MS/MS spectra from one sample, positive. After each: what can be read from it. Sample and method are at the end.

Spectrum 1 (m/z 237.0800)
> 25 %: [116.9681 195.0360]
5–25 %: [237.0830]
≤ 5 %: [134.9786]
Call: Likely calcium adduct ion: CaC8H21O3S+. Observed at 83.2 min.

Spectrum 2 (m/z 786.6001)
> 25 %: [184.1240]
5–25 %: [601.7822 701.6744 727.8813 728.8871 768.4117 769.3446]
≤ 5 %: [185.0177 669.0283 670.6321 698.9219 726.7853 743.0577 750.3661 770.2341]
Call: Tentative composition C44H85NO8P+. Observed at 83.7 min.

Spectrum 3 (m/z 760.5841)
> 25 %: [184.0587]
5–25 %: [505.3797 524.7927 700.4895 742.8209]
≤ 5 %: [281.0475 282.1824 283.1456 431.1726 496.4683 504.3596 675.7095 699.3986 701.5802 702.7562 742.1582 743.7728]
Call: Tentative composition C42H83NO8P+. Observed at 83.3 min.

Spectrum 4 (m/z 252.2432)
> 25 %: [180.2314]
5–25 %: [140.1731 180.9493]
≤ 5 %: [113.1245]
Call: Ion formula C15H30N3+; adduct and structure open. A better scan would help confirm this. Much of the strong signal is not assigned to this ion. Observed at 83.0 min.

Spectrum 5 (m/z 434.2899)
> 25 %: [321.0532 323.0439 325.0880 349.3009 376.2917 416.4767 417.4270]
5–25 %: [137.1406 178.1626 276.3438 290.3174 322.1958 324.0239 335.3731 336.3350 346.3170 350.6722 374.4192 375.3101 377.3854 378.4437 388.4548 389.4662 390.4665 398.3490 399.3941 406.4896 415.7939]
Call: Tentative composition C25H40NO5+. A better scan would help confirm this. Much of the strong signal is not assigned to this ion. Observed at 83.9 min.

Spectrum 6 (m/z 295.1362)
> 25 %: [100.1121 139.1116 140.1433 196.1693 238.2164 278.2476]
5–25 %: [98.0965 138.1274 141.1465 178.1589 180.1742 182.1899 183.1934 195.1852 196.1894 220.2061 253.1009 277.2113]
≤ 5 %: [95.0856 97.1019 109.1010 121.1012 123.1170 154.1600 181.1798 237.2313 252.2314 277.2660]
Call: Small ions: 100.1121 C6H14N+, 98.0965 C6H12N+. Observed at 83.1 min.

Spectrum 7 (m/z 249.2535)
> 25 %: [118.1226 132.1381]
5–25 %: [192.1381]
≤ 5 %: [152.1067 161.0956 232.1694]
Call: Small ions: 132.1381 C7H18NO+, 118.1226 C6H16NO+. Observed at 83.6 min.

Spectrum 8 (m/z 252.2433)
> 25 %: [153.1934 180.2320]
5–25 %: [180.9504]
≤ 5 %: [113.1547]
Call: Ion formula C15H30N3+; adduct and structure open. A better scan would help confirm this. Much of the strong signal is not assigned to this ion. Observed at 84.0 min.

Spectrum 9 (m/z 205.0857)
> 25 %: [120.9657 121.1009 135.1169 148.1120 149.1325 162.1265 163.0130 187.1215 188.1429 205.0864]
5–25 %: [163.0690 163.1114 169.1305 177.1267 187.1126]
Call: Not annotated. Observed at 84.1 min.

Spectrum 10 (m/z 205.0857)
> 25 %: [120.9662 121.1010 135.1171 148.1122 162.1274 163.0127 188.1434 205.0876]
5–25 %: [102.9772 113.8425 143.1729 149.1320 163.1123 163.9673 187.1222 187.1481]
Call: No annotation. Observed at 83.1 min.

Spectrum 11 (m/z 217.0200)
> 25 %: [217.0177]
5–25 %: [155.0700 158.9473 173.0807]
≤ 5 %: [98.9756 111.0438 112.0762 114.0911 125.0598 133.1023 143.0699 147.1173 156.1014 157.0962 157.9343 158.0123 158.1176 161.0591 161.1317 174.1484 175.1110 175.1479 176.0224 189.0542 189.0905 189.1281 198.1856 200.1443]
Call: Not annotated. Observed at 83.4 min.

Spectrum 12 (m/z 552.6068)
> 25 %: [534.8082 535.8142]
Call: Tentative composition C37H78NO+. Observed at 83.4 min.

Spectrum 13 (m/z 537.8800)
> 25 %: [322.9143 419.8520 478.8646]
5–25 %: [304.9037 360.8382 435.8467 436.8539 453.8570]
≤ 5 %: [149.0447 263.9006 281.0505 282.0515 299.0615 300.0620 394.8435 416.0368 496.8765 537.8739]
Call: Reads as inorganic or metal-containing ion. Observed at 83.5 min.

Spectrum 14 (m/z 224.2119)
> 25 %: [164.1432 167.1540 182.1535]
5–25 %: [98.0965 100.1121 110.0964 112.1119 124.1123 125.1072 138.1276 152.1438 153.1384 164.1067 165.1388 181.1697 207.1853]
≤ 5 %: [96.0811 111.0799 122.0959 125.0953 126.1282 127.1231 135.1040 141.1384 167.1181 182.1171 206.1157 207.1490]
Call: Ion C13H26N3+, likely [M+H]+ of C13H25N3; structure open. Observed at 83.6 min.
Peak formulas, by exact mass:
  m/z 98.0965 C6H12N+
  m/z 100.1121 C6H14N+
  m/z 110.0964 C7H12N+
  m/z 112.1119 C7H14N+
  m/z 124.1123 C8H14N+
  m/z 125.1072 C7H13N2+ loss of C6H13N
  m/z 138.1276 C9H16N+ loss of C4H10N2
  m/z 141.1384 C8H17N2+ loss of C5H9N
  m/z 152.1438 C10H18N+ loss of C3H8N2
  m/z 153.1384 C9H17N2+ loss of C4H9N
  m/z 164.1432 C11H18N+ loss of C2H8N2
  m/z 165.1388 C10H17N2+ loss of C3H9N
  m/z 167.1540 C10H19N2+ loss of C3H7N
  m/z 181.1697 C11H21N2+ loss of C2H5N
  m/z 207.1853 C13H23N2+ loss of NH3
Structure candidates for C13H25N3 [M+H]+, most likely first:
  CC(C)C1N2CC3(C)CN1CC(C)(C2)C3N: 11%
  none of these: 89%

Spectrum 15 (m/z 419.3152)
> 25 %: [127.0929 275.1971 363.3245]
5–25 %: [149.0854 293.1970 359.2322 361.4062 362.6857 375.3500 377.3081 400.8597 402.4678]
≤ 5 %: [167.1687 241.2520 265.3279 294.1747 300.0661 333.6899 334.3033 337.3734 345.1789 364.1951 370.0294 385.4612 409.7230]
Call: Tentative composition C26H43O4+. Much of the strong signal is not assigned to this ion. Observed at 83.7 min.

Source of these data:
Organism or sample type: Homo sapiens
MS platform: LTQ Orbitrap Velos
Preparation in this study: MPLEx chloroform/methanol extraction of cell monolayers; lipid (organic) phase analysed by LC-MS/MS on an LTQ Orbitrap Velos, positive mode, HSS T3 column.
Material: primary human airway epithelial cells
Time: 12 h
Treatment: mock infection
Method: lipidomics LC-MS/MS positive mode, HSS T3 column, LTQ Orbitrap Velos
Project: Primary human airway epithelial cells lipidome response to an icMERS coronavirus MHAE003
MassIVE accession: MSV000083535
